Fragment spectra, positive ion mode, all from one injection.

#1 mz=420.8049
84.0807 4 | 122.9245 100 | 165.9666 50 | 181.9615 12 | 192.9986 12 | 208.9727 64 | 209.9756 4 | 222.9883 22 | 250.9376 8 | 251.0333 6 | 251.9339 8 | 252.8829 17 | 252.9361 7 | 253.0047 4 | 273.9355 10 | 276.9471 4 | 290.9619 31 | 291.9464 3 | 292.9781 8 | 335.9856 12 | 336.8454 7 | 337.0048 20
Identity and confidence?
Likely inorganic or metal-containing ion. Observed at 62 s.

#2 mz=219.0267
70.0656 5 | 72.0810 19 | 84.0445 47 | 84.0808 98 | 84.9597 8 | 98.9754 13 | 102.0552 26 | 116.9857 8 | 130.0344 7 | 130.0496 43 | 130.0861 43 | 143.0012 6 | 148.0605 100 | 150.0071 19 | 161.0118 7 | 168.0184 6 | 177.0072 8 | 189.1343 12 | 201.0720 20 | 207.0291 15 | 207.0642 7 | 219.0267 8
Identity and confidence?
Small ions: 130.0496 C5H8NO3+, 102.0552 C4H8NO2+, 84.0445 C4H6NO+, 70.0656 C4H8N+. Often a marker: 84.0445 (glutamate or glutamine fragment); isomers are possible. Observed at 63 s.

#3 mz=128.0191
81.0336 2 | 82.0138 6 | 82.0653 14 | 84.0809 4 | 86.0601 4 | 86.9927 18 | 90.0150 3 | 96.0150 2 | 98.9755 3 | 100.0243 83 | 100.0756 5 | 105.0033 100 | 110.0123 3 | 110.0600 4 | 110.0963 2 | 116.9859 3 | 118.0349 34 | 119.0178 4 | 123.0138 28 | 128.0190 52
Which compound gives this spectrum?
Likely magnesium adduct ion: MgC3H6NO3+. Observed at 64 s.

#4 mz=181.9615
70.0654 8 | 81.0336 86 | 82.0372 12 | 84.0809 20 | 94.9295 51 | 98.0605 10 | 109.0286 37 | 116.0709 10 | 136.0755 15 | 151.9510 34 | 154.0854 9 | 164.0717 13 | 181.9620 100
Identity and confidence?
Likely inorganic or metal-containing ion. This scan alone may not settle the call. Observed at 64 s.

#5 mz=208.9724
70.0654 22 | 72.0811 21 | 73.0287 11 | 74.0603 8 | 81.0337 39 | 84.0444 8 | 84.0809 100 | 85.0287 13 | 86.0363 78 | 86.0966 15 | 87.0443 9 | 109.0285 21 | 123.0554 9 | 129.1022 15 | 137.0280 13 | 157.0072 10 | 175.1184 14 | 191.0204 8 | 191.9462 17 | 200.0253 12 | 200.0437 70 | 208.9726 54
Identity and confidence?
Likely inorganic or metal-containing ion. This scan alone may not settle the call. Observed at 65 s.

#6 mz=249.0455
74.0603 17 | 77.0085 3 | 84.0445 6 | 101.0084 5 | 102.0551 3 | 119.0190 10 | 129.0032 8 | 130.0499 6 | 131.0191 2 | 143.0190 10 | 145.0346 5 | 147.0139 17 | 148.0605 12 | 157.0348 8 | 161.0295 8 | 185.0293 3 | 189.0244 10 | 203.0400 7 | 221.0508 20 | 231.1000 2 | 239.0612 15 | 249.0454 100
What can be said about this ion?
Mass differences fit CO to 221.0508, CH2O2 to 203.0400, C2H4O2 to 189.0244, CH2O2 + H2O to 185.0293. Observed at 66 s.

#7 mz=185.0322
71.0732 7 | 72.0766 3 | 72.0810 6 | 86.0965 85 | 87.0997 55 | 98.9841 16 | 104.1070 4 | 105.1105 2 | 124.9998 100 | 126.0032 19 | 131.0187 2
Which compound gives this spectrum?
Ion formula probably C5H10KN2O3+. Another ion of the same compound would help confirm this. Observed at 66 s.

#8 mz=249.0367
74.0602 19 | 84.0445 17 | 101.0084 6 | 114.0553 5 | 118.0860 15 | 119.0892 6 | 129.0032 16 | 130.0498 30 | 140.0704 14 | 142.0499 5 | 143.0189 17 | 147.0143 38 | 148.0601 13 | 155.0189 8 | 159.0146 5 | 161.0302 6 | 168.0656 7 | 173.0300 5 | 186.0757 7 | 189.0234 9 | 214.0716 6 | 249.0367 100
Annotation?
Ion formula probably C10H10NaO6+. Another ion of the same compound would help confirm this. Much of the strong signal is not assigned to this ion. Observed at 67 s.

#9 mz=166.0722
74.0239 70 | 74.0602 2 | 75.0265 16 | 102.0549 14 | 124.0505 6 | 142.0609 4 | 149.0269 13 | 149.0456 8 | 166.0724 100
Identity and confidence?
Likely formula C6H7N5O ([M+H]+, ion C6H8N5O+). Observed at 68 s.

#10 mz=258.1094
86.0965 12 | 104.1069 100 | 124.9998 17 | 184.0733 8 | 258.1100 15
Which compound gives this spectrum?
Small ions: 104.1069 C5H14NO+, 86.0965 C5H12N+. Often a marker: 104.1069 (choline); isomers are possible. Candidate ion formulas, none certain: C8H21NO6P+ 0.38; C10H21KNO4+ 0.09. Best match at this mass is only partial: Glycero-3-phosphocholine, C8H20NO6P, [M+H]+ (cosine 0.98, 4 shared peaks). Observed at 68 s.

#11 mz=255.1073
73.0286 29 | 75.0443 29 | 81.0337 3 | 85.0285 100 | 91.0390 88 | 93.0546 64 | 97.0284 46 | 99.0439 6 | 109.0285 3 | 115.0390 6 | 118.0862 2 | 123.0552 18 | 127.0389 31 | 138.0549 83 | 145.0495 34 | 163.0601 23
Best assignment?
[M+H]+ of C9H18O8; a weak lead is OCC(O)COC1OC(CO)C(O)C(O)C1O or something close to it. Observed at 69 s.
Annotated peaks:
- 163.0601: C6H11O5+
- 145.0495: C6H9O4+
- 127.0389: C6H7O3+
- 115.0390: C5H7O3+
- 99.0439: C5H7O2+
- 97.0284: C5H5O2+
- 93.0546: C3H9O3+
- 91.0390: C3H7O3+
- 85.0285: C4H5O2+
- 75.0443: C3H7O2+
- 73.0286: C3H5O2+
Candidates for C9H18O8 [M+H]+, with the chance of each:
- 0.52 OCC(O)COC1OC(CO)C(O)C(O)C1O
- 0.23 2-(alpha-galactosyl)glycerol, OCC(CO)OC1OC(CO)C(O)C(O)C1O
- 0.03 OCC(O)COC1(O)COC(C(O)CO)C1O
- 0.22 none of these

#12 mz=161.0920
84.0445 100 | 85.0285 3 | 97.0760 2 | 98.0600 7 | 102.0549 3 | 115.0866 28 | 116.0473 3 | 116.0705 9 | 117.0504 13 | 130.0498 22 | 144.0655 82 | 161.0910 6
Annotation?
Tentatively N5-methylglutamine, CNC(=O)CCC(N)C(=O)O (C6H12N2O3, [M+H]+). Likely class: Carboxylic acids and derivatives. Observed at 70 s.
Annotated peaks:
- 161.0910: C6H13N2O3+ precursor
- 144.0655: C6H10NO3+
- 130.0498: C5H8NO3+
- 116.0705: C5H10NO2+
- 115.0866: C5H11N2O+
- 98.0600: C5H8NO+
- 84.0445: C4H6NO+
Candidates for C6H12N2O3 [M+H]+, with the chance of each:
- 0.69 N5-methylglutamine, CNC(=O)CCC(N)C(=O)O
- 0.31 none of these

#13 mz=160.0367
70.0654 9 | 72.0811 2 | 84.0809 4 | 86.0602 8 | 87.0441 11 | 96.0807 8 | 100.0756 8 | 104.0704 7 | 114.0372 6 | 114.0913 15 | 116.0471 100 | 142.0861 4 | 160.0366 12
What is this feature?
Likely formula C7H7NO2 ([M+Na]+, ion C7H7NNaO2+). This scan alone may not settle the call. Observed at 72 s.
Annotated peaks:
- 160.0366: C7H7NNaO2+ precursor
- 116.0471: C6H7NNa+
Candidates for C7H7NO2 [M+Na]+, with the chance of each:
- 0.11 2-Pyridylacetic acid, O=C(O)Cc1ccccn1
- 0.05 6-methylpyridine-2-carboxylic acid, Cc1cccc(C(=O)O)n1
- 0.84 none of these

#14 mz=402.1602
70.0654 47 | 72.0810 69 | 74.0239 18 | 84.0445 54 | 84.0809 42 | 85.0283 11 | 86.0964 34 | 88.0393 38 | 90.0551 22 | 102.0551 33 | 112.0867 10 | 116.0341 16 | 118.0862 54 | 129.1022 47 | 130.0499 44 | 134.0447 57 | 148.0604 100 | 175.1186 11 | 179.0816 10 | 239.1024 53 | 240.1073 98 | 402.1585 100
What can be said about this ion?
Mass differences fit C6H10O5 to 240.1073. Small ions: 148.0604 C5H10NO4+, 130.0499 C5H8NO3+, 129.1022 C6H13N2O+, 118.0862 C5H12NO2+, 116.0341 C4H6NO3+, 112.0867 C5H10N3+, 102.0551 C4H8NO2+, 90.0551 C3H8NO2+, 88.0393 C3H6NO2+, 86.0964 C5H12N+, 85.0283 C4H5O2+, 84.0809 C5H10N+, 84.0445 C4H6NO+, 74.0239 C2H4NO2+, 72.0810 C4H10N+, 70.0654 C4H8N+. Often a marker: 86.0964 (leucine or isoleucine immonium), 84.0809 (lysine or pipecolate immonium), 84.0445 (glutamate or glutamine fragment); isomers are possible. Observed at 72 s.

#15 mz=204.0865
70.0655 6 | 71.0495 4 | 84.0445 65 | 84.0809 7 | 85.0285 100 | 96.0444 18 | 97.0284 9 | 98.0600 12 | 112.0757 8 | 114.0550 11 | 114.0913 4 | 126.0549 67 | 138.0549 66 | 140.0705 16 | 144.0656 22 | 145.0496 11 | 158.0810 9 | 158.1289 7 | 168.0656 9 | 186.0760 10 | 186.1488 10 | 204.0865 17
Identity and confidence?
Tentatively N-acetylglucosamine, CC(=O)NC1C(O)OC(CO)C(O)C1O (C8H15NO6, [M+H-H2O]+). Observed at 72 s.
Annotated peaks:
- 204.0865: C8H14NO5+ precursor
- 186.0760: C8H12NO4+
- 168.0656: C8H10NO3+
- 158.0810: C7H12NO3+
- 145.0496: C6H9O4+
- 144.0656: C6H10NO3+
- 140.0705: C7H10NO2+
- 138.0549: C7H8NO2+
- 126.0549: C6H8NO2+
- 114.0913: C6H12NO+
- 114.0550: C5H8NO2+
- 112.0757: C6H10NO+
- 98.0600: C5H8NO+
- 97.0284: C5H5O2+
- 96.0444: C5H6NO+
- 85.0285: C4H5O2+
- 84.0809: C5H10N+
- 84.0445: C4H6NO+
- 71.0495: C4H7O+
- 70.0655: C4H8N+
Candidates, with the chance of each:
- 0.56 N-acetylglucosamine, CC(=O)NC1C(O)OC(CO)C(O)C1O as [M+H-H2O]+
- 0.09 N-Acetyl-glucopyranosylamine, CC(=O)NC1OC(CO)C(O)C(O)C1O as [M+H-H2O]+
- 0.03 CC1=NC2C(O1)OC(CO)C(O)C2O as [M+H]+
- 0.32 none of these

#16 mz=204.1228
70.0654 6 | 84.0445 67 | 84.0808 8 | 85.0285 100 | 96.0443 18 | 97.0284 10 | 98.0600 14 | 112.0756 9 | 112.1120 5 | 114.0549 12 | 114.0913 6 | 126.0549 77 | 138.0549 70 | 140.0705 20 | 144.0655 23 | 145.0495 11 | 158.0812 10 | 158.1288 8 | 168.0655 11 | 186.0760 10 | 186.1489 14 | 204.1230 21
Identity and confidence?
[M]+ of C9H18NO4; a weak lead is Acetylcarnitine, CC(=O)OC(CC(=O)O)C[N+](C)(C)C or something close to it. Observed at 73 s.
Annotated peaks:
- 204.1230: C9H18NO4+ precursor
- 158.0812: C7H12NO3+
- 145.0495: C6H9O4+
- 144.0655: C6H10NO3+
- 140.0705: C7H10NO2+
- 138.0549: C7H8NO2+
- 126.0549: C6H8NO2+
- 114.0913: C6H12NO+
- 114.0549: C5H8NO2+
- 112.1120: C7H14N+
- 112.0756: C6H10NO+
- 98.0600: C5H8NO+
- 97.0284: C5H5O2+
- 96.0443: C5H6NO+
- 85.0285: C4H5O2+
- 84.0808: C5H10N+
- 84.0445: C4H6NO+
- 70.0654: C4H8N+
Candidates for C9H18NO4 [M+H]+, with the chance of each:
- 0.30 Acetylcarnitine, CC(=O)OC(CC(=O)O)C[N+](C)(C)C
- 0.70 none of these

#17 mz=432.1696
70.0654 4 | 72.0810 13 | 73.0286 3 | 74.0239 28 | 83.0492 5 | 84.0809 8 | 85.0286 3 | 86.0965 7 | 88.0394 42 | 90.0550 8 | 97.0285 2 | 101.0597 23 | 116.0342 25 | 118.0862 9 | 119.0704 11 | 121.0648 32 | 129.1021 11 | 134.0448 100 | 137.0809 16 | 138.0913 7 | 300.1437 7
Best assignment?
Candidate ion formulas, none certain: C20H26N5O4S+ 0.52. The first would be C20H25N5O4S as [M+H]+. If C20H26N5O4S+: main product ions: 138.0913 C8H12NO+, 137.0809 C5H13O4+, 134.0448 C4H8NO4+, 129.1021 C6H13N2O+, 121.0648 C8H9O+, 119.0704 C5H11O3+, 118.0862 C5H12NO2+, 116.0342 C4H6NO3+, 101.0597 C5H9O2+, 90.0550 C3H8NO2+, 88.0394 C3H6NO2+, 86.0965 C5H12N+, 84.0809 C5H10N+, 83.0492 C5H7O+, 74.0239 C2H4NO2+, 72.0810 C4H10N+, 70.0654 C4H8N+. Observed at 73 s.

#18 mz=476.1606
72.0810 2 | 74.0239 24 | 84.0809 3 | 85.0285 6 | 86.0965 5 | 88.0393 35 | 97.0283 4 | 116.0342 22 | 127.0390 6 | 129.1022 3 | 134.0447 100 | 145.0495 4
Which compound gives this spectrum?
Small ions: 127.0390 C6H7O3+, 116.0342 C4H6NO3+, 88.0393 C3H6NO2+, 86.0965 C5H12N+, 85.0285 C4H5O2+, 74.0239 C2H4NO2+. Candidate ion formulas, none certain: C29H22N3O4+ 0.13. Observed at 74 s.

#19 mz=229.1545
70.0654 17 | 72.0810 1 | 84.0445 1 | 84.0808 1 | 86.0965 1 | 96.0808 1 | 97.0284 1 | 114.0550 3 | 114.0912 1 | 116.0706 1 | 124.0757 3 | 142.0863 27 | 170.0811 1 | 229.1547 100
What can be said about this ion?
Tentatively Tmap, CC(C(=O)N1CCCC1C(=O)[O-])[N+](C)(C)C (C11H21N2O3, [M]+). Likely class: Carboxylic acids and derivatives. Observed at 74 s.
Annotated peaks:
- 229.1547: C11H21N2O3+ precursor
- 170.0811: C8H12NO3+
- 142.0863: C7H12NO2+
- 124.0757: C7H10NO+
- 116.0706: C5H10NO2+
- 114.0912: C6H12NO+
- 114.0550: C5H8NO2+
- 84.0808: C5H10N+
- 72.0810: C4H10N+
- 70.0654: C4H8N+
Candidates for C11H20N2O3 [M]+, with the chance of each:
- 0.68 Tmap, CC(C(=O)N1CCCC1C(=O)[O-])[N+](C)(C)C
- 0.32 none of these

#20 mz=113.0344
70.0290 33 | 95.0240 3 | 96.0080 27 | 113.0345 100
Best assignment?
Likely Uracil, O=c1cc[nH]c(=O)[nH]1 (C4H4N2O2, [M+H]+). Likely class: Diazines. Observed at 76 s.
Annotated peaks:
- 113.0345: C4H5N2O2+ precursor
- 96.0080: C4H2NO2+
- 95.0240: C4H3N2O+
- 70.0290: C3H4NO+
Candidates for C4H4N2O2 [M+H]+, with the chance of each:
- 0.80 Uracil, O=c1cc[nH]c(=O)[nH]1
- 0.20 none of these

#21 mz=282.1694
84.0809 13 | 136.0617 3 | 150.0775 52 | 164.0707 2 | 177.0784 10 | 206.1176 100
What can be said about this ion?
Likely formula C15H23NO4 ([M+H]+, ion C15H24NO4+). Observed at 77 s.
Annotated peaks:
- 206.1176: C12H16NO2+
- 84.0809: C5H10N+

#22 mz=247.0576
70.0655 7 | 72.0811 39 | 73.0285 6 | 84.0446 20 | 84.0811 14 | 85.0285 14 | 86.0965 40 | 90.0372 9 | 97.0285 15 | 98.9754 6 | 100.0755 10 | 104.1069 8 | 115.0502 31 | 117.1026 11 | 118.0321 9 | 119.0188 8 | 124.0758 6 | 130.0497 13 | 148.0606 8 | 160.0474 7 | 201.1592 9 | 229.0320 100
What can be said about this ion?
Small ions: 148.0606 C5H10NO4+, 130.0497 C5H8NO3+, 115.0502 C4H7N2O2+, 100.0755 C5H10NO+, 97.0285 C5H5O2+, 86.0965 C5H12N+, 85.0285 C4H5O2+, 84.0811 C5H10N+, 84.0446 C4H6NO+, 73.0285 C3H5O2+, 72.0811 C4H10N+, 70.0655 C4H8N+. Often a marker: 86.0965 (leucine or isoleucine immonium), 84.0446 (glutamate or glutamine fragment); isomers are possible. Observed at 78 s.

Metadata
Source: Solanum lycopersicum
Acquired on: Q Exactive
Study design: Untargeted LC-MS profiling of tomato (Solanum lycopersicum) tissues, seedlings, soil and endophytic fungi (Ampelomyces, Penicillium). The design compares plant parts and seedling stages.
Sample: material: Leaves; extract: methanol-water (1:1); method: Scherzo column, positive ESI, Q Exactive
Title: Tomato Endophyte Positive Mode
MassIVE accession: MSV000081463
